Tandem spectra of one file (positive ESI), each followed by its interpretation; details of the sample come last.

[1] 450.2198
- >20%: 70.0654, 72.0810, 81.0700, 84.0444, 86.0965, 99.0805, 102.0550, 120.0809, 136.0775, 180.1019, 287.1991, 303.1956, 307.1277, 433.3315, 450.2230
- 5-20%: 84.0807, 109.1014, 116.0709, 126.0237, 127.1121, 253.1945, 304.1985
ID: Small ions: 120.0809 C8H10N+, 116.0709 C5H10NO2+, 109.1014 C8H13+, 102.0550 C4H8NO2+, 86.0965 C5H12N+, 84.0807 C5H10N+, 84.0444 C4H6NO+, 81.0700 C6H9+, 72.0810 C4H10N+, 70.0654 C4H8N+. No formula scored well. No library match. RT 162 s.

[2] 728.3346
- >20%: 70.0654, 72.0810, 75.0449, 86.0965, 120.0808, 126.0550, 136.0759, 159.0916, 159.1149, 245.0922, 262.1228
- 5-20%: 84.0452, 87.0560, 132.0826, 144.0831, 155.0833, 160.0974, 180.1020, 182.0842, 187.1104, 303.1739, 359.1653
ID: Small ions: 159.0916 C10H11N2+, 120.0808 C8H10N+, 87.0560 C3H7N2O+, 86.0965 C5H12N+, 84.0452 C4H6NO+, 75.0449 C3H7O2+, 72.0810 C4H10N+, 70.0654 C4H8N+. No formula scored well. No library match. RT 163 s.

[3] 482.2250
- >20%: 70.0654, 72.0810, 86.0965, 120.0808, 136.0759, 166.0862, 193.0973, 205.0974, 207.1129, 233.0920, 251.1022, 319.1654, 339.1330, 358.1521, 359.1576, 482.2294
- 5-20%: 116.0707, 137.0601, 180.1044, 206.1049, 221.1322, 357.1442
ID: Small ions: 120.0808 C8H10N+, 116.0707 C5H10NO2+, 86.0965 C5H12N+, 72.0810 C4H10N+, 70.0654 C4H8N+. No formula scored well. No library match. RT 165 s.

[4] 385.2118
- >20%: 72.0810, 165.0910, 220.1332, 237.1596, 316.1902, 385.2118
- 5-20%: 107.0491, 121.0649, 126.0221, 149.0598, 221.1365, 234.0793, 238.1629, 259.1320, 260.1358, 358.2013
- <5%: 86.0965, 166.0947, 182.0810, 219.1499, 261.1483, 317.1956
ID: Best ion formula, uncertain: C22H29N2O4+. RT 176 s.
Assigned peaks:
  m/z 72.0810 C4H10N+
  m/z 107.0491 C7H7O+
  m/z 121.0649 C8H9O+
  m/z 149.0598 C9H9O2+
  m/z 165.0910 C10H13O2+
  m/z 182.0810 C9H12NO3+
  m/z 219.1499 C13H19N2O+
  m/z 220.1332 C13H18NO2+
  m/z 237.1596 C13H21N2O2+
  m/z 259.1320 C16H19O3+
  m/z 261.1483 C16H21O3+
  m/z 316.1902 C19H26NO3+
  m/z 358.2013 C21H28NO4+
  m/z 385.2118 precursor

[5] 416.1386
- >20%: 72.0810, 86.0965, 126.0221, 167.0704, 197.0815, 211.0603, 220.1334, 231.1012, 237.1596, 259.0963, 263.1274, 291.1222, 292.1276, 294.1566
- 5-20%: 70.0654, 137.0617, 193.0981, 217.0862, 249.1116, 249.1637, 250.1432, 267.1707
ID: Likely formula C18H25NO8S ([M+H]+, ion C18H26NO8S+). RT 179 s.
Assigned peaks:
  m/z 70.0654 C4H8N+
  m/z 72.0810 C4H10N+
  m/z 86.0965 C5H12N+
  m/z 126.0221 C2H8NO3S+
  m/z 167.0704 C9H11O3+
  m/z 197.0815 C10H13O4+
  m/z 211.0603 C10H11O5+
  m/z 217.0862 C13H13O3+
  m/z 220.1334 C13H18NO2+
  m/z 231.1012 C14H15O3+
  m/z 249.1116 C14H17O4+
  m/z 250.1432 C14H20NO3+
  m/z 259.0963 C15H15O4+
  m/z 263.1274 C15H19O4+
  m/z 291.1222 C16H19O5+
Candidates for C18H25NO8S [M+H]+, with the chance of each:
  COC1=C(OC)C(=O)C(CC=C(C)CCC(=O)NCCS(=O)(=O)O)=C(C)C1=O (in silico), p=21%
  something else, p=79%

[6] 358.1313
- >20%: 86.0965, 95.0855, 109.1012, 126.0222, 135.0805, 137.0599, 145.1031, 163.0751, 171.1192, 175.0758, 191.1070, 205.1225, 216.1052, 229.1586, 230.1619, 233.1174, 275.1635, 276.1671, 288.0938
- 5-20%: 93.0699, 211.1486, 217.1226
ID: Small ions: 109.1012 C8H13+, 95.0855 C7H11+, 93.0699 C7H9+, 86.0965 C5H12N+. No formula scored well. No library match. RT 182 s.

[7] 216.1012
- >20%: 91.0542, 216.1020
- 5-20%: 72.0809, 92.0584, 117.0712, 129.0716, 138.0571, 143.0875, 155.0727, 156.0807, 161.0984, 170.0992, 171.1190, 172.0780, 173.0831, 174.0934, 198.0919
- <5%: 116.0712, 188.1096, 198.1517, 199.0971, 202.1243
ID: The ion is C13H14NO2+. A better scan would help confirm this. RT 183 s.
Assigned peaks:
  m/z 91.0542 C7H7+
  m/z 116.0712 C5H10NO2+
  m/z 155.0727 C11H9N+•
  m/z 156.0807 C11H10N+
  m/z 173.0831 C11H11NO+•
  m/z 198.0919 C13H12NO+
  m/z 216.1020 precursor

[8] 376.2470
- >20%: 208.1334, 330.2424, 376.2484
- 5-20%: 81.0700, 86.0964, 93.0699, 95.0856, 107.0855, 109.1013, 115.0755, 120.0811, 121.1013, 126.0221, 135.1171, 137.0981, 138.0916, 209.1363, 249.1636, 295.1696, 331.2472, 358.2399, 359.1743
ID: Best ion formula, uncertain: C22H34NO4+. RT 188 s.
Assigned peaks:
  m/z 81.0700 C6H9+
  m/z 86.0964 C5H12N+
  m/z 93.0699 C7H9+
  m/z 95.0856 C7H11+
  m/z 107.0855 C8H11+
  m/z 109.1013 C8H13+
  m/z 115.0755 C6H11O2+
  m/z 120.0811 C8H10N+
  m/z 121.1013 C9H13+
  m/z 135.1171 C10H15+
  m/z 138.0916 C8H12NO+
  m/z 208.1334 C12H18NO2+
  m/z 249.1636 C19H21+
  m/z 295.1696 C20H23O2+
  m/z 330.2424 C21H32NO2+
  m/z 358.2399 C22H32NO3+
  m/z 376.2484 precursor

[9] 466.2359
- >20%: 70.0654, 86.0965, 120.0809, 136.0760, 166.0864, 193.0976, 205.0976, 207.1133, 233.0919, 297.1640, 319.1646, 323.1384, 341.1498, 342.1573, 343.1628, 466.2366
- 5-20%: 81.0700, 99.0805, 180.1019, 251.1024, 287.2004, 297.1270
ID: Small ions: 120.0809 C8H10N+, 86.0965 C5H12N+, 81.0700 C6H9+, 70.0654 C4H8N+. No formula scored well. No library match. RT 195 s.

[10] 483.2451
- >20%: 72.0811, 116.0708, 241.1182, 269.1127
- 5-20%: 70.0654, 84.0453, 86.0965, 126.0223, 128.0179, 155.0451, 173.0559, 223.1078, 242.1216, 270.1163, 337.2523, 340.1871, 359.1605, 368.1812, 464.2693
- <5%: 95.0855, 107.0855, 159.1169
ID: Small ions: 116.0708 C5H10NO2+, 86.0965 C5H12N+, 84.0453 C4H6NO+, 72.0811 C4H10N+, 70.0654 C4H8N+. No formula scored well. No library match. RT 199 s.

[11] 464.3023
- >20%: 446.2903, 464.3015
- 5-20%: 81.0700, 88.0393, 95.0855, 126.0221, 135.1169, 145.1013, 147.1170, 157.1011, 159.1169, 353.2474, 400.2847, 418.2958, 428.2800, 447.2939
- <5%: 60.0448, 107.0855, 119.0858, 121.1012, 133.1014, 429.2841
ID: Likely formula C26H41NO6 ([M+H]+, ion C26H42NO6+). Class: Steroids and steroid derivatives. RT 203 s.
Assigned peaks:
  m/z 60.0448 C2H6NO+
  m/z 81.0700 C6H9+
  m/z 88.0393 C3H6NO2+
  m/z 95.0855 C7H11+
  m/z 107.0855 C8H11+
  m/z 119.0858 C9H11+
  m/z 121.1012 C9H13+
  m/z 133.1014 C10H13+
  m/z 135.1169 C10H15+
  m/z 145.1013 C11H13+
  m/z 147.1170 C11H15+
  m/z 157.1011 C12H13+
  m/z 159.1169 C12H15+
  m/z 353.2474 C24H33O2+
  m/z 400.2847 C25H38NO3+
  m/z 418.2958 C25H40NO4+
  m/z 428.2800 C26H38NO4+
  m/z 446.2903 C26H40NO5+
  m/z 464.3015 precursor

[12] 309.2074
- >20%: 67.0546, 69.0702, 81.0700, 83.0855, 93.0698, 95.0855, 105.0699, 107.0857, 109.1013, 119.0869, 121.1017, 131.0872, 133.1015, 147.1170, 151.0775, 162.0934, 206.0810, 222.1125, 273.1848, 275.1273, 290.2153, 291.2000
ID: Best ion formula, uncertain: C18H29O4+. RT 207 s.

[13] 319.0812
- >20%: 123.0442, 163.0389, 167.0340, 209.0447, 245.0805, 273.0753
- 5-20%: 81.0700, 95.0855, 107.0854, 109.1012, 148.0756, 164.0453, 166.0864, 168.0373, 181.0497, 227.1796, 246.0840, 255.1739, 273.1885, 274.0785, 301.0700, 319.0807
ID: Tentatively COc1cc(O)c2c(c1)OC(c1ccc(O)c(O)c1)C(O)C2=O (C16H14O7, [M+H]+). Class: Flavonoids. RT 207 s.
Assigned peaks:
  m/z 81.0700 C6H9+
  m/z 107.0854 C8H11+
  m/z 123.0442 C7H7O2+
  m/z 163.0389 C9H7O3+
  m/z 167.0340 C8H7O4+
  m/z 181.0497 C9H9O4+
  m/z 209.0447 C10H9O5+
  m/z 245.0805 C14H13O4+
  m/z 273.0753 C15H13O5+
  m/z 301.0700 C16H13O6+
  m/z 319.0807 precursor
Candidates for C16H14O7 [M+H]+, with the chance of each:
  COc1cc(O)c2c(c1)OC(c1ccc(O)c(O)c1)C(O)C2=O, p=55%
  Cc1c(O)cc2c(c1O)C(=O)C(O)C(c1ccc(O)c(O)c1)O2, p=11%
  Cc1c(O)cc(O)c2c1OC(c1ccc(O)c(O)c1)C(O)C2=O, p=5%
  something else, p=29%

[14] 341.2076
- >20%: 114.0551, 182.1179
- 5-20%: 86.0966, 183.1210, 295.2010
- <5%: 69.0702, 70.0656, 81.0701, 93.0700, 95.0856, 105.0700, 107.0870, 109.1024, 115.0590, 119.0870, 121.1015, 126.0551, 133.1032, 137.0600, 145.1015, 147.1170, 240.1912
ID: Likely formula C17H28N2O5 ([M+H]+, ion C17H29N2O5+). Class: Carboxylic acids and derivatives. A better scan would help confirm this. RT 210 s.
Assigned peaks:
  m/z 69.0702 C5H9+
  m/z 86.0966 C5H12N+
  m/z 114.0551 C5H8NO2+
  m/z 182.1179 C10H16NO2+
  m/z 295.2010 C16H27N2O3+

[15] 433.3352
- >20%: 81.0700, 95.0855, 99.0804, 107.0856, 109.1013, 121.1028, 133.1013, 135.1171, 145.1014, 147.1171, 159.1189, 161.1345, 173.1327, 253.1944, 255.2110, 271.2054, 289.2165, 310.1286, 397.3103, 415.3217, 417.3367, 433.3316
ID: Small ions: 173.1327 C13H17+, 147.1171 C11H15+, 145.1014 C11H13+, 135.1171 C10H15+, 133.1013 C10H13+, 109.1013 C8H13+, 107.0856 C8H11+, 95.0855 C7H11+, 81.0700 C6H9+. No formula scored well. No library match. RT 212 s.

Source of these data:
Organism or sample type: Mus musculus
MS platform: Q-Exactive
Preparation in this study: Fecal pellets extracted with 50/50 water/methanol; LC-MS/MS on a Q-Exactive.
Latitude and longitude as deposited: 32.84 N, 117.26 W
Genotype: LDLR knockout
Treatment: room air control
Material: feces
Dose: 8 weeks
Setting: On counter
Extract: 50/50 water/methanol
Time: collection 10
Cage: 3
Medium: high-fat diet
Dataset: Mouse Fecal Metabolites
